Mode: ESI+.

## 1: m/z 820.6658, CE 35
521.383 100 C31H53O6+
547.399 92 C33H55O6+
577.518 87 C37H69O4+
227.127 45 C12H19O4+
163.111 35 C11H15O+
135.116 16 C10H15+
95.085 13 C7H11+
145.101 9 C11H13+
121.101 8 C9H13+
109.101 7 C8H13+
549.415 7 C33H57O6+
785.628 6 C49H85O7+ (H2O + NH3 lost)
575.504 6 C37H67O4+
603.534 5 C39H71O4+
Interpretation: Best ion formula, uncertain: C49H90NO8+. Elutes at 533 s.

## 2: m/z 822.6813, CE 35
523.399 100 C31H55O6+
493.426 44 C31H57O4+
339.290 32 C21H39O3+
603.535 32 C39H71O4+
293.211 31 C18H29O3+
549.414 27 C33H57O6+
787.644 27 C49H87O7+ (H2O + NH3 lost)
95.085 18 C7H11+
605.477 16 C37H65O6+
277.216 14 C18H29O2+
577.519 12 C37H69O4+
121.101 12 C9H13+
495.441 12 C31H59O4+
517.425 11 C33H57O4+
Interpretation: Best ion formula, uncertain: C49H92NO8+. Elutes at 533 s.

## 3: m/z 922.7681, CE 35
855.743 100
575.503 59 C37H67O4+
95.085 33 C7H11+
599.503 33
491.373 33 C30H51O5+
467.373 29 C28H51O5+
615.498 27
313.273 24 C19H37O3+
109.101 22 C8H13+
453.358 20 C27H49O5+
263.237 18 C18H31O+
477.358 15 C29H49O5+
577.516 14 C37H69O4+
505.388 14 C31H53O5+
Interpretation: Best ion formula, uncertain: C55H104NO9+. A better scan would help confirm this. Confidence 0.85. Elutes at 533 s.

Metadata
Organism or sample type: Homo sapiens
Acquired on: Obitrap ID-X Tribrid
This injection: method: reversed-phase C18, positive ESI, lipidomics; time: 2-10 days (fresh, pre-placement); material: tibial bone; clinical group: deceased body donor; decomposition stage: Fresh
Study: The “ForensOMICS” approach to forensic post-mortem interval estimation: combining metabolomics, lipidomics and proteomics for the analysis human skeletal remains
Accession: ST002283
